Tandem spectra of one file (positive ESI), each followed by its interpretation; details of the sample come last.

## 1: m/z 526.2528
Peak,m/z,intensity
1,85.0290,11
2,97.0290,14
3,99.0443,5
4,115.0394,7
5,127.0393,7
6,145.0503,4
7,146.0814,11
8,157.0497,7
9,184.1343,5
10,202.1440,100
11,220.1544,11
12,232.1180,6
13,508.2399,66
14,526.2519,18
Tentative formulas, best first: C29H34F2N3O4+ (score 0.10, explains 93%). Fragments with one fitting formula: 146.0814 C6H12NO3+, 127.0393 C6H7O3+, 115.0394 C5H7O3+, 99.0443 C5H7O2+, 97.0290 C5H5O2+, 85.0290 C4H5O2+. It comes off at 149 s.

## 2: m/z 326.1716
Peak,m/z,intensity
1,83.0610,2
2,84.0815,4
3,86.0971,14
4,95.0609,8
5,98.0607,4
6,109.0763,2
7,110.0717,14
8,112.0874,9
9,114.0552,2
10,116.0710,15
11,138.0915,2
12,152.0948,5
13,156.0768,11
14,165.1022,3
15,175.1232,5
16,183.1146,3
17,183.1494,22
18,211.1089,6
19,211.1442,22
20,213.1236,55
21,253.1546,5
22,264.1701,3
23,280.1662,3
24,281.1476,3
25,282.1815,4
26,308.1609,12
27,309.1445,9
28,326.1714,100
Tentatively O=C(O)C1CCCN1C(=O)C1CCCN1C(=O)C1CC(O)CN1 or a related isomer (C15H23N3O5, [M+H]+). (p = 0.56). It comes off at 150 s.
Possible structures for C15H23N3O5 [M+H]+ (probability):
  O=C(O)C1CCCN1C(=O)C1CCCN1C(=O)C1CC(O)CN1, p=56%
  something else, p=44%
Peaks:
  326.1714: precursor
  309.1445: C15H21N2O5+
  308.1609: C15H22N3O4+
  282.1815: C14H24N3O3+
  280.1662: C14H22N3O3+
  264.1701: C14H22N3O2+
  253.1546: C13H21N2O3+
  213.1236: C10H17N2O3+
  211.1442: C11H19N2O2+
  211.1089: C10H15N2O3+
  183.1494: C10H19N2O+
  175.1232: C11H15N2+
  165.1022: C9H13N2O+
  156.0768: C6H10N3O2+
  138.0915: C8H12NO+
  116.0710: C5H10NO2+
  114.0552: C5H8NO2+
  112.0874: C5H10N3+
  110.0717: C5H8N3+
  109.0763: C6H9N2+
  98.0607: C5H8NO+
  95.0609: C5H7N2+
  86.0971: C5H12N+
  84.0815: C5H10N+
  83.0610: C4H7N2+

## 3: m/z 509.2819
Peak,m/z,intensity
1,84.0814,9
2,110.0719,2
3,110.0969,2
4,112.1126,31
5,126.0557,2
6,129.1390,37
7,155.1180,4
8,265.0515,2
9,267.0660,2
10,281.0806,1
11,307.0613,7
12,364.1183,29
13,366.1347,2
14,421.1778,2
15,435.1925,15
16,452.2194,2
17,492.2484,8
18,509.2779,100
Fragments with one fitting formula: 129.1390 C7H17N2+, 126.0557 C6H8NO2+, 112.1126 C7H14N+, 84.0814 C5H10N+. It comes off at 150 s.

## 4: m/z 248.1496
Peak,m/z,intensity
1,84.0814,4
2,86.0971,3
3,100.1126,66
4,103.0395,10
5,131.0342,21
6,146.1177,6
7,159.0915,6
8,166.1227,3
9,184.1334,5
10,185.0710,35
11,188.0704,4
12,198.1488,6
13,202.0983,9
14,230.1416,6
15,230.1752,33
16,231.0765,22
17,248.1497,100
The ion is C11H22NO5+. A better scan would help confirm this. It comes off at 150 s.

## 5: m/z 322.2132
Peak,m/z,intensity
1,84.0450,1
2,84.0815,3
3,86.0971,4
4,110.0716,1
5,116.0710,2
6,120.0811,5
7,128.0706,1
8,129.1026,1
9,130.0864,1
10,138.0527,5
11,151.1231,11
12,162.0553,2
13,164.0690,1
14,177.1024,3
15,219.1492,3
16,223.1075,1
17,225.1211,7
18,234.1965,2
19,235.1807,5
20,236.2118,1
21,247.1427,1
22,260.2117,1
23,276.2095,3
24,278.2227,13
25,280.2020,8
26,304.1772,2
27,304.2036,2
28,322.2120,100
Tentative composition C17H28N3O3+. A better scan would help confirm this. (p = 0.76). It comes off at 151 s.
Possible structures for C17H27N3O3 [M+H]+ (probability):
  CC(=O)NC(CCCCNCCCCc1cccnc1)C(=O)O (in silico), p=12%
  something else, p=88%
Peaks:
  322.2120: precursor
  304.2036: C17H26N3O2+
  280.2020: C15H26N3O2+
  278.2227: C16H28N3O+
  260.2117: C16H26N3+
  236.2118: C14H26N3+
  235.1807: C14H23N2O+
  234.1965: C14H24N3+
  223.1075: C11H15N2O3+
  219.1492: C13H19N2O+
  177.1024: C10H13N2O+
  162.0553: C9H8NO2+
  151.1231: C9H15N2+
  130.0864: C6H12NO2+
  129.1026: C6H13N2O+
  128.0706: C6H10NO2+
  120.0811: C8H10N+
  116.0710: C5H10NO2+
  110.0716: C5H8N3+
  86.0971: C5H12N+
  84.0815: C5H10N+
  84.0450: C4H6NO+

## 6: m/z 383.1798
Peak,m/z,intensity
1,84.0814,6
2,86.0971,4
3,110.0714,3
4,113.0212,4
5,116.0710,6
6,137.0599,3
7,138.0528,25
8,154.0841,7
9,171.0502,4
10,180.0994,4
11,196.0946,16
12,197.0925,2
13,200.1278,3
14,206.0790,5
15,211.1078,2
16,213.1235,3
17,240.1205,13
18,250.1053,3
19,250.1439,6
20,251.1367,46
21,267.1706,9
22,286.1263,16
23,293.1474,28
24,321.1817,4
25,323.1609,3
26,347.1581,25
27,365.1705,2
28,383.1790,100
Ion C16H28N2NaO7+, likely [M+Na]+ of C16H28N2O7; structure open. (p = 0.87). It comes off at 152 s.
Peaks:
  383.1790: precursor
  365.1705: C16H26N2NaO6+
  323.1609: C16H23N2O5+
  293.1474: C13H22N2NaO4+
  286.1263: C11H21NNaO6+
  267.1706: C14H23N2O3+
  251.1367: C11H20N2NaO3+
  250.1439: C14H20NO3+
  250.1053: C11H17NNaO4+
  240.1205: C10H19NNaO4+
  213.1235: C10H17N2O3+
  211.1078: C10H15N2O3+
  206.0790: C9H13NNaO3+
  200.1278: C10H18NO3+
  197.0925: C9H13N2O3+
  196.0946: C8H15NNaO3+
  180.0994: C8H15NNaO2+
  171.0502: C4H11O7+
  154.0841: C6H13NNaO2+
  138.0528: C5H9NNaO2+
  137.0599: C8H9O2+
  116.0710: C5H10NO2+
  113.0212: C3H6NaO3+
  86.0971: C5H12N+
  84.0814: C5H10N+

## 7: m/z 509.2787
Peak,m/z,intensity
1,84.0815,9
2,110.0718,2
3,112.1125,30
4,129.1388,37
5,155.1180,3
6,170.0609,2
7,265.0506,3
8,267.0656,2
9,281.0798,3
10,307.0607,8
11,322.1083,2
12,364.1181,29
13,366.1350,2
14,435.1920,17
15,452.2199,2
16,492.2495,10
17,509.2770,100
Ion C28H37N4O5+, likely [M+H]+ of C28H36N4O5; structure open. A better scan would help confirm this. (p = 0.70). It comes off at 153 s.
Peaks:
  509.2770: precursor
  492.2495: C28H34N3O5+
  452.2199: C25H30N3O5+
  435.1920: C25H27N2O5+
  366.1350: C21H20NO5+
  364.1181: C21H18NO5+
  322.1083: C19H16NO4+
  307.0607: C18H11O5+
  267.0656: C16H11O4+
  170.0609: C11H8NO+
  155.1180: C8H15N2O+
  129.1388: C7H17N2+
  112.1125: C7H14N+
  110.0718: C5H8N3+
  84.0815: C5H10N+

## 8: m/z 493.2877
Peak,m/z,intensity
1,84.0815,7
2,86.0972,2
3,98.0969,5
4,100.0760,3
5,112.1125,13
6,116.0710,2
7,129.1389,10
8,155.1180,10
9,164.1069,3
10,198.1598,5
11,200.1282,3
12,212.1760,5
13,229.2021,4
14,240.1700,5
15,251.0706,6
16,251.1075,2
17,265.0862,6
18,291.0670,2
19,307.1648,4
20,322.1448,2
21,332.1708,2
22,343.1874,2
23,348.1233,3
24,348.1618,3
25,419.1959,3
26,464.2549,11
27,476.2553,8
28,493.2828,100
Fragments with one fitting formula: 129.1389 C7H17N2+, 116.0710 C5H10NO2+, 112.1125 C7H14N+, 100.0760 C5H10NO+, 98.0969 C6H12N+, 86.0972 C5H12N+, 84.0815 C5H10N+. It comes off at 153 s.

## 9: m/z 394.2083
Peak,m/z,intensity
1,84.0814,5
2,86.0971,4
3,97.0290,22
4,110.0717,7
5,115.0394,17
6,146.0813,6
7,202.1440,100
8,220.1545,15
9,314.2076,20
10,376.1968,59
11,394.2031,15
Fragments with one fitting formula: 146.0813 C6H12NO3+, 115.0394 C5H7O3+, 97.0290 C5H5O2+, 84.0814 C5H10N+. It comes off at 154 s.

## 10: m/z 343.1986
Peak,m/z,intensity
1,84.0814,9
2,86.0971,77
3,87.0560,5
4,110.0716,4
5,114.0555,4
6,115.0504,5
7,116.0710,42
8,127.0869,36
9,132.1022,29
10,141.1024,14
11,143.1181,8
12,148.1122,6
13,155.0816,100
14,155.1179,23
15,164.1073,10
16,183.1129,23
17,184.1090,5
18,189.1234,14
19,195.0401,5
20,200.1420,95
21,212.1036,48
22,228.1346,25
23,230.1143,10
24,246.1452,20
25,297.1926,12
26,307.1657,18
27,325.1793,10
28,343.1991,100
Ion C15H27N4O5+, likely [M+H]+ of C15H26N4O5; structure open. A better scan would help confirm this. (p = 0.72). It comes off at 154 s.
Possible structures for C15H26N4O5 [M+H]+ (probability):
  Asn-Ile-Pro, CCC(C)C(NC(=O)C(N)CC(N)=O)C(=O)N1CCCC1C(=O)O, p=20%
  Asn-Leu-Pro, CC(C)CC(NC(=O)C(N)CC(N)=O)C(=O)N1CCCC1C(=O)O, p=6%
  something else, p=74%
Peaks:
  343.1991: precursor
  297.1926: C14H25N4O3+
  246.1452: C10H20N3O4+
  230.1143: C9H16N3O4+
  228.1346: C10H18N3O3+
  212.1036: C9H14N3O3+
  189.1234: C8H17N2O3+
  184.1090: C8H14N3O2+
  183.1129: C9H15N2O2+
  164.1073: C10H14NO+
  155.1179: C8H15N2O+
  155.0816: C7H11N2O2+
  148.1122: C10H14N+
  143.1181: C7H15N2O+
  141.1024: C7H13N2O+
  132.1022: C6H14NO2+
  127.0869: C6H11N2O+
  116.0710: C5H10NO2+
  115.0504: C4H7N2O2+
  114.0555: C5H8NO2+
  110.0716: C5H8N3+
  87.0560: C3H7N2O+
  86.0971: C5H12N+
  84.0814: C5H10N+

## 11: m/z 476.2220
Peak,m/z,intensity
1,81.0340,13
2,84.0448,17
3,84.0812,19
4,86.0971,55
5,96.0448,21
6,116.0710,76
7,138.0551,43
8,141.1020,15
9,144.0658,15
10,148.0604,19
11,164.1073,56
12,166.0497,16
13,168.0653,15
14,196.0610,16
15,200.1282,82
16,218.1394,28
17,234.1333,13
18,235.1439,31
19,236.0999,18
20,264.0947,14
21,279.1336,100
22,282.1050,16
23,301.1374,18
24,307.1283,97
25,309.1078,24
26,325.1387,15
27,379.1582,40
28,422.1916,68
Neutral losses: 3 H2O to 422.1916. Fragments with one fitting formula: 164.1073 C10H14NO+, 144.0658 C6H10NO3+, 116.0710 C5H10NO2+, 96.0448 C5H6NO+, 86.0971 C5H12N+, 84.0812 C5H10N+, 84.0448 C4H6NO+, 81.0340 C5H5O+. It comes off at 155 s.

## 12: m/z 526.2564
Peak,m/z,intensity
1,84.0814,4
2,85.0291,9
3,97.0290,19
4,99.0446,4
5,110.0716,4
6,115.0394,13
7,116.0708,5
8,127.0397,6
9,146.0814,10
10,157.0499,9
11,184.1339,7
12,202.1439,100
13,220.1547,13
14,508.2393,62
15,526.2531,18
Fragments with one fitting formula: 146.0814 C6H12NO3+, 127.0397 C6H7O3+, 115.0394 C5H7O3+, 97.0290 C5H5O2+, 85.0291 C4H5O2+. It comes off at 155 s.

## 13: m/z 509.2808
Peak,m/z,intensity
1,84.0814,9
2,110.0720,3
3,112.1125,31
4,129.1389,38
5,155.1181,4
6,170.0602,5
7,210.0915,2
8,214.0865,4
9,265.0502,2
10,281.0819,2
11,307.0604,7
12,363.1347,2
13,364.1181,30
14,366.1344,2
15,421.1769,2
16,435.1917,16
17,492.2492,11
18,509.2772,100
Fragments with one fitting formula: 129.1389 C7H17N2+, 112.1125 C7H14N+, 84.0814 C5H10N+. It comes off at 156 s.

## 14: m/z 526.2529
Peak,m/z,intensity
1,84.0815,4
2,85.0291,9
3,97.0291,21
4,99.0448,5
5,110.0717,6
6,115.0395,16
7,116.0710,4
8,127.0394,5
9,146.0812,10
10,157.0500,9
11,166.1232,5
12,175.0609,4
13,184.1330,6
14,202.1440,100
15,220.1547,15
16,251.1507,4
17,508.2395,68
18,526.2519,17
Fragments with one fitting formula: 146.0812 C6H12NO3+, 115.0395 C5H7O3+, 97.0291 C5H5O2+, 85.0291 C4H5O2+. It comes off at 157 s.

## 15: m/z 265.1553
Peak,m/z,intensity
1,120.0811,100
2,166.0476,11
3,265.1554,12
Tentatively Phenylalanylvaline, CC(C)C(NC(=O)C(N)Cc1ccccc1)C(=O)O or a related isomer (C14H20N2O3, [M+H]+). Likely class: Carboxylic acids and derivatives. (p = 0.64). It comes off at 158 s.
Possible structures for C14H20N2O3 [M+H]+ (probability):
  Phenylalanylvaline, CC(C)C(NC(=O)C(N)Cc1ccccc1)C(=O)O, p=64%
  something else, p=36%
Peaks:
  265.1554: precursor
  120.0811: C8H10N+

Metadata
Source: Mus musculus
Acquired on: Q Exactive
Study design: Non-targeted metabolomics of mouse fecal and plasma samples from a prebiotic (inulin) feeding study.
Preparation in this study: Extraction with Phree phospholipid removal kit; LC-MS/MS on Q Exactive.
Run details: extract: Phree phospholipid removal kit; material: feces; treatment: inulin prebiotic
Project: Plasma and Fecal Samples
Keywords: metabolomics, plasma
Accession: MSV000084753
